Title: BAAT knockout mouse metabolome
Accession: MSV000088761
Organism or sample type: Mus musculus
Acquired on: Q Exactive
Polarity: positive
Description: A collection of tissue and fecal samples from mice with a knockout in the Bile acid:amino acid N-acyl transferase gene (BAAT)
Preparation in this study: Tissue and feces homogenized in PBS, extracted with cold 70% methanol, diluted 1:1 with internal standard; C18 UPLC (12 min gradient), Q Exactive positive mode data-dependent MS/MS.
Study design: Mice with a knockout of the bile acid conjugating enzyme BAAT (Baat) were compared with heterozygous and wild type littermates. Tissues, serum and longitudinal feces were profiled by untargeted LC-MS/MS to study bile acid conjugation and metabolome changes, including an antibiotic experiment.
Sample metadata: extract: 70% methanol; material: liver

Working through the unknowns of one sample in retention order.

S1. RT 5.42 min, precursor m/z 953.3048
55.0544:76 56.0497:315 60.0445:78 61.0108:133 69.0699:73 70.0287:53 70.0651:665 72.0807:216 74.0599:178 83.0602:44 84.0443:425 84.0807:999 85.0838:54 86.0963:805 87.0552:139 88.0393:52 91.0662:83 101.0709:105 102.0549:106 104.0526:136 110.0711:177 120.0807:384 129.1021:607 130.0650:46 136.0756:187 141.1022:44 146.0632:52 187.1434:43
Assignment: By mass alone: 86.0963 C5H12N+, 84.0807 C5H10N+, 70.0651 C4H8N+. Possible markers: 86.0963 (leucine or isoleucine immonium), 84.0807 (lysine or pipecolate immonium), 70.0651 (proline immonium).

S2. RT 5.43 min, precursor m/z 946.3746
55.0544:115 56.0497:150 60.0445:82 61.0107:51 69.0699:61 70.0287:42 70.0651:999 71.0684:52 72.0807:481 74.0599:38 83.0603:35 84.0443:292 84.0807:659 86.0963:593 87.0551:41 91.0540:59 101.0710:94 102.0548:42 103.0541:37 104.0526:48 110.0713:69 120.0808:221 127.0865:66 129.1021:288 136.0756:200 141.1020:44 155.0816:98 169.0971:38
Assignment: By mass alone: 86.0963 C5H12N+, 84.0807 C5H10N+, 70.0651 C4H8N+. Possible markers: 86.0963 (leucine or isoleucine immonium), 84.0807 (lysine or pipecolate immonium), 70.0651 (proline immonium).

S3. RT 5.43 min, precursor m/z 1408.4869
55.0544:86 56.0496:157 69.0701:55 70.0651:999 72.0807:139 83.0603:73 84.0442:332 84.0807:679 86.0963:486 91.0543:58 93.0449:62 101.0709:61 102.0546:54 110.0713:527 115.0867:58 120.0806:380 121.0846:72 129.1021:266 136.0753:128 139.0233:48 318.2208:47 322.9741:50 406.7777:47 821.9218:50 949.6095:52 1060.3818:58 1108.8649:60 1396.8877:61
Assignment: By mass alone: 110.0713 C5H8N3+, 84.0807 C5H10N+, 70.0651 C4H8N+. Possible markers: 110.0713 (histidine immonium), 84.0807 (lysine or pipecolate immonium), 70.0651 (proline immonium).

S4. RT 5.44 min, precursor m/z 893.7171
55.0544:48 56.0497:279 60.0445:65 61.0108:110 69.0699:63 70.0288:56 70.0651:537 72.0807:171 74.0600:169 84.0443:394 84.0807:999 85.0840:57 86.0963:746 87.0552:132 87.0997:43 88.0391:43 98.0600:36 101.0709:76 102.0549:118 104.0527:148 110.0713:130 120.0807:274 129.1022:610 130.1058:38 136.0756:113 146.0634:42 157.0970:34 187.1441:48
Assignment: By mass alone: 86.0963 C5H12N+, 84.0807 C5H10N+, 70.0651 C4H8N+. Possible markers: 86.0963 (leucine or isoleucine immonium), 84.0807 (lysine or pipecolate immonium), 70.0651 (proline immonium).

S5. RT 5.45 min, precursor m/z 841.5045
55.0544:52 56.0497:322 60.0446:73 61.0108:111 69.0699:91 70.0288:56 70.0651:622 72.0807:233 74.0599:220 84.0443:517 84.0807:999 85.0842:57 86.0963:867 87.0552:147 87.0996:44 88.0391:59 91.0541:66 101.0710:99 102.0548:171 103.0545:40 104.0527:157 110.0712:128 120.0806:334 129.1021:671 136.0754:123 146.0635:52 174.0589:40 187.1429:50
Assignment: By mass alone: 86.0963 C5H12N+, 84.0807 C5H10N+, 70.0651 C4H8N+. Possible markers: 86.0963 (leucine or isoleucine immonium), 84.0807 (lysine or pipecolate immonium), 70.0651 (proline immonium).

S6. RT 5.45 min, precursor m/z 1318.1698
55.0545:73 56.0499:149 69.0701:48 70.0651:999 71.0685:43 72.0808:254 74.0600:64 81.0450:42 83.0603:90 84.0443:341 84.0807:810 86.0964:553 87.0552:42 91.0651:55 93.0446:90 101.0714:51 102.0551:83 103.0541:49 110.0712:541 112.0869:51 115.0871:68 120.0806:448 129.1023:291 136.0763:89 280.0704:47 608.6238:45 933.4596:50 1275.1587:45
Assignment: By mass alone: 86.0964 C5H12N+, 84.0807 C5H10N+, 70.0651 C4H8N+. Possible markers: 86.0964 (leucine or isoleucine immonium), 84.0807 (lysine or pipecolate immonium), 70.0651 (proline immonium).

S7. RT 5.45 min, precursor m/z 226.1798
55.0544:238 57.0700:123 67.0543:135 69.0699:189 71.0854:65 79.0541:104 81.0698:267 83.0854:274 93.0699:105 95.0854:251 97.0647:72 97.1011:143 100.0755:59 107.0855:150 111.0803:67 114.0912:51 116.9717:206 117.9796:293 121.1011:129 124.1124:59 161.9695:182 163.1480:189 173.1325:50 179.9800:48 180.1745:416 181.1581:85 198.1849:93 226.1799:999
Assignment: Best ion formula, uncertain: C13H24NO2+.
Possible structures for C13H25NO3 [M+H-H2O]+ (probability): 13-amino-13-oxotridecanoic acid, NC(=O)CCCCCCCCCCCC(=O)O (in silico) (0.11) | other (0.89)

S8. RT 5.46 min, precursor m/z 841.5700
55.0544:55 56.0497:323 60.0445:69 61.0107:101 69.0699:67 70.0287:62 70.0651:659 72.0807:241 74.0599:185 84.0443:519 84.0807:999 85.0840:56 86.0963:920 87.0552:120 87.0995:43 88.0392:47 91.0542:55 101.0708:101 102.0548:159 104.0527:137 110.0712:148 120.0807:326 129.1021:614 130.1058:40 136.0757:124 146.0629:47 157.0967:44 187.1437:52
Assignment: By mass alone: 86.0963 C5H12N+, 84.0807 C5H10N+, 70.0651 C4H8N+. Possible markers: 86.0963 (leucine or isoleucine immonium), 84.0807 (lysine or pipecolate immonium), 70.0651 (proline immonium).
